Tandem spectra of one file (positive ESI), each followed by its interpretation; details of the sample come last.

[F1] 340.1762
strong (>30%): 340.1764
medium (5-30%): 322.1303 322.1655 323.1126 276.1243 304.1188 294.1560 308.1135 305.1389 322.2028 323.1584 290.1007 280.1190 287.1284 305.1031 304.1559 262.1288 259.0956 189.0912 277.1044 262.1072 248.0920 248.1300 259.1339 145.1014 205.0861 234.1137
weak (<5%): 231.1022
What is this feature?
Low-mass fragments fit 145.1014 C11H13+. RT 3.6 min.

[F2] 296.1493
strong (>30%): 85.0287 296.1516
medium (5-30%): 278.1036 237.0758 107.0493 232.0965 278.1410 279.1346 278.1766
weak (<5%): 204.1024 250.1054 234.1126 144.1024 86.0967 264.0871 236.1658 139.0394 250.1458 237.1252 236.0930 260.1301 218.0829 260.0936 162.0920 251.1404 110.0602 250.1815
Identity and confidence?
Low-mass fragments fit 107.0493 C7H7O+, 85.0287 C4H5O2+. RT 2.6 min.

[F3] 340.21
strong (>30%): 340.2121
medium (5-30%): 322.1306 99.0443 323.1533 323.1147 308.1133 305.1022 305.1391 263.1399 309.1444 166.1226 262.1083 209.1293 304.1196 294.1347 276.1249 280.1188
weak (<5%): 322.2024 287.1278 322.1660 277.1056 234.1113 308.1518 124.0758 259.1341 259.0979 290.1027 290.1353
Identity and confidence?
Low-mass fragments fit 166.1226 C10H16NO+, 124.0758 C7H10NO+, 99.0443 C5H7O2+. RT 3.9 min.

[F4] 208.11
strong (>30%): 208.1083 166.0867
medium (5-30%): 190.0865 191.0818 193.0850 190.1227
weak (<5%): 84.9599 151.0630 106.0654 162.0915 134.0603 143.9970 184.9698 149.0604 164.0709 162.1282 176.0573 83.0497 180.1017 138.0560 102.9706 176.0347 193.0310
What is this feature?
Low-mass fragments fit 166.0867 C9H12NO2+, 106.0654 C7H8N+. RT 2.5 min.

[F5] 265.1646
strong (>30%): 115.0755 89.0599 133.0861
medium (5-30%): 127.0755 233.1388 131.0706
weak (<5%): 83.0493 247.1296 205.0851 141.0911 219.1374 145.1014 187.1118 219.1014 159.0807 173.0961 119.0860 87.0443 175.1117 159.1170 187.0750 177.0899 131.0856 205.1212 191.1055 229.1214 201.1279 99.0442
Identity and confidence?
Low-mass fragments fit 133.0861 C6H13O3+, 131.0706 C6H11O3+, 115.0755 C6H11O2+, 89.0599 C4H9O2+. Possible markers: 133.0861 (polyethylene glycol unit), 89.0599 (polyethylene glycol unit). RT 5.0 min.

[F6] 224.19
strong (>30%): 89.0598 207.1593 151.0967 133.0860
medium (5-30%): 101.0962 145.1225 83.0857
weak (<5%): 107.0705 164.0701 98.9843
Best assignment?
Unassigned. RT 5.3 min.

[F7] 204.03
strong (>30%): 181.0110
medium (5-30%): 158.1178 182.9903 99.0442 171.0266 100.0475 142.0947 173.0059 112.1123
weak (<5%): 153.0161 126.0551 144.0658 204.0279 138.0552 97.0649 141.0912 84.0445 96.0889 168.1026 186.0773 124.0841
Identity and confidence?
No confident match or formula. RT 1.1 min.

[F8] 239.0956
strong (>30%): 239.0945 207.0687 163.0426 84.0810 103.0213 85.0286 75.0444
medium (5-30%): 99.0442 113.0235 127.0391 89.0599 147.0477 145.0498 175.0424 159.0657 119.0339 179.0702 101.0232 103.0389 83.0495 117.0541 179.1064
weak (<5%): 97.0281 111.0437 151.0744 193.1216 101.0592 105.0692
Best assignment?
Low-mass fragments fit 119.0339 C4H7O4+, 103.0389 C4H7O3+, 89.0599 C4H9O2+, 84.0810 C5H10N+, 83.0495 C5H7O+, 75.0444 C3H7O2+. Possible markers: 89.0599 (polyethylene glycol unit), 84.0810 (lysine or pipecolate immonium). RT 0.9 min.

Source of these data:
Source given for the study: environmental samples
Acquired on: Q Exactive
Study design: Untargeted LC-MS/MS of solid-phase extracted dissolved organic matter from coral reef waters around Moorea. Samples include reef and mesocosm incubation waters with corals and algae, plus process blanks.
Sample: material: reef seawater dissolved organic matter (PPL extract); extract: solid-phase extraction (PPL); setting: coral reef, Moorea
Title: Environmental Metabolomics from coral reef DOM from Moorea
